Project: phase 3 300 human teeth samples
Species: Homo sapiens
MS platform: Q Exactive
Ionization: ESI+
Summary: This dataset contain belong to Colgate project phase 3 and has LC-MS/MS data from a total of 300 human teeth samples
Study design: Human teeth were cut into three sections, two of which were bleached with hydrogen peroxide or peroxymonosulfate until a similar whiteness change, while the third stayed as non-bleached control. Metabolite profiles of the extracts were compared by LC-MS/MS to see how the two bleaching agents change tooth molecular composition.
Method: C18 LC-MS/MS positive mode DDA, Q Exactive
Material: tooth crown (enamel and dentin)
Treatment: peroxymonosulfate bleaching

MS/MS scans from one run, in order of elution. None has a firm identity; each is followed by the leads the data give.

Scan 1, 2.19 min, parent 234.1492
234.1491 100 C14H20NO2+ precursor
217.1072 3
199.0973 13
181.0863 6
171.1016 11
163.0758 2 C10H11O2+ (loss of C4H9N)
157.0860 3
153.0912 10 C9H13O2+ (loss of C5H7N)
139.0757 7 C8H11O2+ (loss of C6H9N)
129.0914 3 C7H13O2+
125.0968 6 C8H13O+
125.0601 2 C7H9O2+
115.0756 3 C6H11O2+
111.0808 14 C7H11O+
111.0443 7 C6H7O2+
103.0393 2
101.0602 2 C5H9O2+
97.0651 13 C6H9O+
Result: Best ion formula, uncertain: C14H20NO2+. (p = 0.88)

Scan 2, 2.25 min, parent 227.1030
185.1006 10
184.0973 53 C9H14NO3+ (loss of HNCO)
167.0899 15
167.0705 28 C9H11O3+ (loss of CH4N2O)
166.0866 100 C9H12NO2+ (loss of CH3NO2)
149.0602 5 C9H9O2+ (loss of CH6N2O2)
142.0502 8 C6H8NO3+ (loss of C4H7NO)
140.1074 14 C8H14NO+ (loss of C2HNO3)
139.0758 15 C8H11O2+ (loss of C2H4N2O2)
138.0918 16 C8H12NO+ (loss of C2H3NO3)
126.0634 8
125.0601 61 C7H9O2+
124.0761 17 C7H10NO+
123.0808 10
110.0603 8 C6H8NO+
109.0651 6 C7H9O+
95.0857 9 C7H11+
61.0401 8
Result: C10H15N2O4+; most likely C10H14N2O4 as [M+H]+. No structure assigned. (p = 0.82)

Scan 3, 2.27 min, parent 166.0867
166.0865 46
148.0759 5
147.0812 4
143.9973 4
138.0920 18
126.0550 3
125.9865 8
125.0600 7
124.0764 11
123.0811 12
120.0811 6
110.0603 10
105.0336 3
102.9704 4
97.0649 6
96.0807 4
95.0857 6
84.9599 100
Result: The ion is C9H12NO2+.

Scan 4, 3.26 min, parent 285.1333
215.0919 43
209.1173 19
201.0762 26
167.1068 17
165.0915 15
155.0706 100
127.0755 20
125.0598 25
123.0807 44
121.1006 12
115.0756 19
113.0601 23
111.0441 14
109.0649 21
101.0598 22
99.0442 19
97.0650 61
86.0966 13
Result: Small ions: 155.0706 C8H11O3+, 115.0756 C6H11O2+, 113.0601 C6H9O2+, 99.0442 C5H7O2+, 97.0650 C6H9O+, 86.0966 C5H12N+.

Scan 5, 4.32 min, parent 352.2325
290.1478 9
289.1435 100
247.0975 11
229.0861 9
193.0866 8 C11H13O3+
179.0705 7 C10H11O3+
167.1071 17 C10H15O2+
141.0552 18 C7H9O3+
131.0711 8 C6H11O3+
125.0602 49 C7H9O2+
123.1166 12 C9H15+
123.0806 16
113.0597 18 C6H9O2+
109.0646 8 C7H9O+
101.0598 14 C5H9O2+
99.0442 16 C5H7O2+
97.0652 30 C6H9O+
95.0859 8 C7H11+
Result: Best ion formula, uncertain: C16H34NO7+. This ion alone may not settle the call. (p = 0.77)

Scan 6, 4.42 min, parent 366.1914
290.1469 30
289.1436 86 C17H21O4+ (loss of C2H7NO2)
271.1333 7 C17H19O3+ (loss of C2H9NO3)
262.1521 16
262.1159 22
261.1487 47 C16H21O3+
261.1125 62 C15H17O4+
248.1000 25
247.0968 94 C14H15O4+
243.1018 14
234.1207 11
233.1173 51 C14H17O3+
220.0689 25
219.1015 9 C13H15O3+
219.0655 100 C12H11O4+
217.1224 9 C14H17O2+
215.1069 9 C14H15O2+
175.0758 8 C11H11O2+
Result: C19H28NO6+; most likely C19H24O6 as [M+NH4]+. No structure assigned. (p = 0.73)

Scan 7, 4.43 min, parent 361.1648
291.1232 19 C16H19O5+ (loss of C4H6O)
250.0795 8
249.0762 100 C13H13O5+
165.0913 1
165.0550 3
164.0793 3
163.0758 13 C10H11O2+
127.0394 2
123.0806 3
115.0759 1
113.0597 3
111.0805 2
109.0646 2
105.0337 6 C7H5O+
101.0597 1
99.0442 4
97.0649 4
85.0285 2
Result: C20H25O6+; most likely C20H24O6 as [M+H]+. No structure assigned. (p = 0.86)

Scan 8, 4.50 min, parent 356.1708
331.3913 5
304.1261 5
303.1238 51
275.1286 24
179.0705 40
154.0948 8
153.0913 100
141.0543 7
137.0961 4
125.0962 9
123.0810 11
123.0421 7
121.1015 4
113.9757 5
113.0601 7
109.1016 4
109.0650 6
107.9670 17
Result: Ranked ion formulas (unconfirmed): C17H26NO7+ (76% of fragment height). The first would be C17H22O7 as [M+NH4]+. If C17H26NO7+: fragment formulas: 303.1238 C17H19O5+, 275.1286 C16H19O4+, 179.0705 C10H11O3+, 153.0913 C9H13O2+, 141.0543 C7H9O3+, 137.0961 C9H13O+, 125.0962 C8H13O+, 121.1015 C9H13+, 113.0601 C6H9O2+, 109.1016 C8H13+, 109.0650 C7H9O+. Mass differences fit C8H13NO5 to 153.0913.

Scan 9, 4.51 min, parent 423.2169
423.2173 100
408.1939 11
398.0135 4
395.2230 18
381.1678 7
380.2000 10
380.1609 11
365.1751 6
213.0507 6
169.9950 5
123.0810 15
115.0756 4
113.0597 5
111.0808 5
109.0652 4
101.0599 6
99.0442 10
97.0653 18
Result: Ranked ion formulas (unconfirmed): C26H31O5+ (75% of fragment height). If C26H31O5+: fragments: 395.2230 C25H31O4+, 365.1751 C23H25O4+, 115.0756 C6H11O2+, 113.0597 C6H9O2+, 111.0808 C7H11O+, 109.0652 C7H9O+, 101.0599 C5H9O2+, 99.0442 C5H7O2+, 97.0653 C6H9O+. Mass differences fit CO to 395.2230.

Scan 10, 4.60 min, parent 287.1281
287.1317 14 C17H19O4+ precursor
259.1696 100
259.1342 44 C16H19O3+ (loss of CO)
245.0795 19
241.1242 15
217.1223 14 C14H17O2+ (loss of C3H2O2)
217.0863 11 C13H13O3+ (loss of C4H6O)
189.0916 15 C12H13O2+ (loss of C5H6O2)
169.0858 10 C9H13O3+
163.0753 10 C10H11O2+
123.1170 16 C9H15+
123.0808 44
113.0604 14 C6H9O2+
109.1013 11 C8H13+
109.0650 12 C7H9O+
99.0440 10 C5H7O2+
97.0649 17 C6H9O+
95.0858 32 C7H11+
Result: The ion is C17H19O4+. (p = 0.90)

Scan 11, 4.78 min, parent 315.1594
315.1596 42 C19H23O4+ precursor
287.1651 8 C18H23O3+ (loss of CO)
273.1131 8 C16H17O4+ (loss of C3H6)
245.1190 4 C15H17O3+ (loss of C4H6O)
231.1022 6 C14H15O3+ (loss of C5H8O)
231.0663 7 C13H11O4+ (loss of C6H12)
227.1073 4
217.1232 6 C14H17O2+ (loss of C5H6O2)
213.0558 4
203.1064 5 C13H15O2+
169.0869 4 C9H13O3+
150.0637 5
149.0602 100 C9H9O2+
111.0809 5 C7H11O+
111.0441 19 C6H7O2+
109.0653 4 C7H9O+
105.0338 14 C7H5O+
68.9975 11 C3HO2+
Result: C19H23O4+; most likely C19H22O4 as [M+H]+. No structure assigned. (p = 0.84)

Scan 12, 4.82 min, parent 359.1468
359.1478 59 C18H24NaO6+ precursor
254.7791 7
243.0638 13 C12H12NaO4+
240.1102 7
203.2610 6
177.0921 7 C11H13O2+
163.0756 100 C10H11O2+
123.1175 9 C9H15+
123.0807 18
113.0593 8 C6H9O2+
105.0339 25 C7H5O+
97.0648 11 C6H9O+
95.0854 8 C7H11+
83.0346 6
74.0969 6
73.0652 6 C4H9O+
Result: Best ion formula, uncertain: C18H24NaO6+. This ion alone may not settle the call. (p = 0.80)

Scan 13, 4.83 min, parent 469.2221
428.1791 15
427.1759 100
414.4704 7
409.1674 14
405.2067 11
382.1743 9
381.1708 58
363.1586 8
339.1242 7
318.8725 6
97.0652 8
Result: Ranked ion formulas (unconfirmed): C27H33O7+ (73% of fragment height). If C27H33O7+: main product ions: 427.1759 C24H27O7+, 409.1674 C24H25O6+, 405.2067 C26H29O4+, 381.1708 C23H25O5+, 363.1586 C23H23O4+, 339.1242 C20H19O5+, 97.0652 C6H9O+. Mass differences fit C3H6 to 427.1759, CH2O2 + H2O to 405.2067.

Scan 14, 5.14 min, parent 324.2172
247.1699 44 C16H23O2+ (loss of C2H7NO2)
237.1126 5 C13H17O4+ (loss of C5H13N)
233.1538 7 C15H21O2+ (loss of C3H9NO2)
219.1379 18 C14H19O2+
219.1026 13
206.1265 8
205.1228 100 C13H17O2+
191.1072 15 C12H15O2+
181.0861 6 C10H13O3+
177.0913 42 C11H13O2+
163.0757 6 C10H11O2+
149.0600 8 C9H9O2+
131.0700 5 C6H11O3+
123.0805 7
121.0651 13 C8H9O+
97.0651 15 C6H9O+
95.0856 5 C7H11+
71.0496 5 C4H7O+
Result: C18H30NO4+; most likely C18H26O4 as [M+NH4]+. No structure assigned. (p = 0.90)

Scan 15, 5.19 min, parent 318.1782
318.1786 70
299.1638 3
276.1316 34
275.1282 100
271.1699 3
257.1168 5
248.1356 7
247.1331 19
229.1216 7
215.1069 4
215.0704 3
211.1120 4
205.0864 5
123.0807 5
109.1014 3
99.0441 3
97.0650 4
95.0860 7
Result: C19H25O4+; most likely C19H24O4 as [M+H]+. No structure assigned. What was isolated is the M+1 isotope of that ion. (p = 0.91)
